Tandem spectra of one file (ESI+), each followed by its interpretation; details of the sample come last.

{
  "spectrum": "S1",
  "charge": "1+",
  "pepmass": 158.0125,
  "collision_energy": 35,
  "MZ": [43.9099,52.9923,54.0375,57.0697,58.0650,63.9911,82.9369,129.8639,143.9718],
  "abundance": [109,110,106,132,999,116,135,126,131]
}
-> Formula: undetermined. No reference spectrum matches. The spectrum may be mixed. It comes off at 732 s.

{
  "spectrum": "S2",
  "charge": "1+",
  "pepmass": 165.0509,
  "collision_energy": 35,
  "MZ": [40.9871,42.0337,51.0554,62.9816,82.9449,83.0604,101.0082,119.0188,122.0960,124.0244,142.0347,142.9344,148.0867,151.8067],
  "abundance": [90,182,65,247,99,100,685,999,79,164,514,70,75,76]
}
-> Probably not a sample metabolite as such: magnesium adduct ion, MgC6H9N2O2+. Estimated probability 0.65. It comes off at 731 s.

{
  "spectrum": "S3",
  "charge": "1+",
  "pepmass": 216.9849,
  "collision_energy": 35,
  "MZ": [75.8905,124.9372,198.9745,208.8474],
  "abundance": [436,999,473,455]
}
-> Reads as inorganic or metal-containing ion. Estimated probability 0.65. It comes off at 732 s.

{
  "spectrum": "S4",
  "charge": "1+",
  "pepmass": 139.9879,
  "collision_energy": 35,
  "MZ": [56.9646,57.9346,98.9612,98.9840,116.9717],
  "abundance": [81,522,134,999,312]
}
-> Reads as inorganic or metal-containing ion. Estimated probability 0.80. The spectrum may be mixed. It comes off at 732 s.

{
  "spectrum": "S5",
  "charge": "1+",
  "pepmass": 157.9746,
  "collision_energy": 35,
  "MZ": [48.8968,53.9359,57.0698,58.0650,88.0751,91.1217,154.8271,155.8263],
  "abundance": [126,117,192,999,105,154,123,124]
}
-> Formula: undetermined. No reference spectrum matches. It comes off at 731 s.

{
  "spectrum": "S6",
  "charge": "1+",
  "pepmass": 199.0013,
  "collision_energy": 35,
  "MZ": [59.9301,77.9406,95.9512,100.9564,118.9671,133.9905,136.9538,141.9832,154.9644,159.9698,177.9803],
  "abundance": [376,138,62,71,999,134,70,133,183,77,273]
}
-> Reads as inorganic or metal-containing ion. Estimated probability 0.80. It comes off at 730 s.

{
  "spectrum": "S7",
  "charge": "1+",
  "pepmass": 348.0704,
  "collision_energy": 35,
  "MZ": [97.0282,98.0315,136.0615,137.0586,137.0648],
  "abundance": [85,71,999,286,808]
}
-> Likely adenosine 5'-monophosphate, Nc1ncnc2c1ncn2C1OC(COP(=O)(O)O)C(O)C1O or a close isomer (C10H14N5O7P, [M+H]+). Class: Purine nucleotides. Estimated probability 0.85. It comes off at 731 s.
Peaks:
  136.0615 C5H6N5+
  97.0282 C5H5O2+
Chance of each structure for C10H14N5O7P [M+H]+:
  adenosine 5'-monophosphate, Nc1ncnc2c1ncn2C1OC(COP(=O)(O)O)C(O)C1O 0.27
  2'-Adenylic acid, Nc1ncnc2c1ncn2C1OC(CO)C(O)C1OP(=O)(O)O 0.08
  3'-AMP, Nc1ncnc2c1ncn2C1OC(CO)C(OP(=O)(O)O)C1O 0.04
  Alpha-adenosine monophosphate, Nc1ncnc2ncn(C3OC(COP(=O)(O)O)C(O)C3O)c12 0.03
  7-(5-O-phosphono-ribofuranosyl)-7H-purin-2-amine, N=c1nc2ncn(C3OC(COP(=O)(O)O)C(O)C3O)c2c[nH]1 0.03
  not listed 0.55

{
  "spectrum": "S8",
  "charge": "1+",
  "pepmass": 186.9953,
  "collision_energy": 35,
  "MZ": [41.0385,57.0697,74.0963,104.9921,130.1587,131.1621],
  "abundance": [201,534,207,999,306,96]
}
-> Formula: undetermined. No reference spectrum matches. It comes off at 732 s.

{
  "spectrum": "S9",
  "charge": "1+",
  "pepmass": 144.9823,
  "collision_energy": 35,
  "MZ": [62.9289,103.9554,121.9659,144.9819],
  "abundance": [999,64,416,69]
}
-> Reads as inorganic or metal-containing ion. Estimated probability 0.80. It comes off at 730 s.

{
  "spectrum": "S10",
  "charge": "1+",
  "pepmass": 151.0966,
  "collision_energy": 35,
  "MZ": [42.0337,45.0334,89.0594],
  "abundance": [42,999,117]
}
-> [M+H]+ of C6H14O4; best candidate, uncertain: Triethylene glycol, OCCOCCOCCO. Class: Organooxygen compounds. Estimated probability 0.56. It comes off at 733 s.
Peaks:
  89.0594 C4H9O2+ (C2H6O2 lost)
  45.0334 C2H5O+ (C4H10O3 lost)
Chance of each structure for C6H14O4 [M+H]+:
  Triethylene glycol, OCCOCCOCCO 0.56
  not listed 0.44

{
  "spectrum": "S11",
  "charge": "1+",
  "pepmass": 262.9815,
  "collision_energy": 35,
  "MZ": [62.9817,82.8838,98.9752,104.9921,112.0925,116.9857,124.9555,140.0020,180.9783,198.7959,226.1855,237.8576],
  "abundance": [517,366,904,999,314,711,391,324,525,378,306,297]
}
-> Reads as inorganic or metal-containing ion. Estimated probability 0.65. It comes off at 730 s.

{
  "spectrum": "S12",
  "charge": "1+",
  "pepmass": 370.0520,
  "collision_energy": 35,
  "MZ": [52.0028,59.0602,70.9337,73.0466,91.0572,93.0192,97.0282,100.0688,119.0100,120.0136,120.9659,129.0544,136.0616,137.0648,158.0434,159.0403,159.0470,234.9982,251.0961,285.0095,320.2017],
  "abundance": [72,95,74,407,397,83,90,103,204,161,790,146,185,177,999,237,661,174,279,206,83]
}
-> Likely adenosine 5'-monophosphate, Nc1ncnc2c1ncn2C1OC(COP(=O)(O)O)C(O)C1O or a close isomer (C10H14N5O7P, [M+Na]+). It comes off at 732 s.

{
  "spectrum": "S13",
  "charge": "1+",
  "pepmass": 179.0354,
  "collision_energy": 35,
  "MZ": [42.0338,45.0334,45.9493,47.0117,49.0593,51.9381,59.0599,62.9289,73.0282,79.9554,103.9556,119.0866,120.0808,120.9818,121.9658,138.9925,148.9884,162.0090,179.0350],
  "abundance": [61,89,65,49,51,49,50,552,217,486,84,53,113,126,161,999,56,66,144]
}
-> By mass alone: 73.0282 C3H5O2+, 45.0334 C2H5O+. Formula: undetermined. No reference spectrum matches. It comes off at 730 s.

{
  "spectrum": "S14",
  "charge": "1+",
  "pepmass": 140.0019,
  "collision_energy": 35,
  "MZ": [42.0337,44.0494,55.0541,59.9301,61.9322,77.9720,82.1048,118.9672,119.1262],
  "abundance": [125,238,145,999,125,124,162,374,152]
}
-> Reads as inorganic or metal-containing ion. A better scan would help confirm this. Estimated probability 0.78. It comes off at 732 s.

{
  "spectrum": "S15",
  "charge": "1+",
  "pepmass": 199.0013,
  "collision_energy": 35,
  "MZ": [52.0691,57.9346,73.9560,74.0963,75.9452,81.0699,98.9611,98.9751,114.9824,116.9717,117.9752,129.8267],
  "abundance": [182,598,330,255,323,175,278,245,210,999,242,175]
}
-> Reads as inorganic or metal-containing ion. Estimated probability 0.80. It comes off at 731 s.

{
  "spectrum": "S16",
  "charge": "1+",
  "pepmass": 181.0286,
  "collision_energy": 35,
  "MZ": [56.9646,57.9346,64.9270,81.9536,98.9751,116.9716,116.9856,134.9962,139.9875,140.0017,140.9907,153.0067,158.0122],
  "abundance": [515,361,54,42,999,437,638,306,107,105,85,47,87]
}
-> Reads as inorganic or metal-containing ion. Estimated probability 0.80. It comes off at 733 s.

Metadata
Organism or sample type: Homo sapiens
Mass spectrometer: Thermo Orbitrap Fusion Lumos Tribrid
Study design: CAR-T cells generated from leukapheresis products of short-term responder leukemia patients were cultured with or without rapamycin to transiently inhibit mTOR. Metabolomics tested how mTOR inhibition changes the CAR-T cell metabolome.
Run details: material: CAR-T cells; health: leukemia, short-term responder to CD19 CAR T therapy; method: HILIC positive mode; treatment: untreated control; outcome: Short term responders
Title: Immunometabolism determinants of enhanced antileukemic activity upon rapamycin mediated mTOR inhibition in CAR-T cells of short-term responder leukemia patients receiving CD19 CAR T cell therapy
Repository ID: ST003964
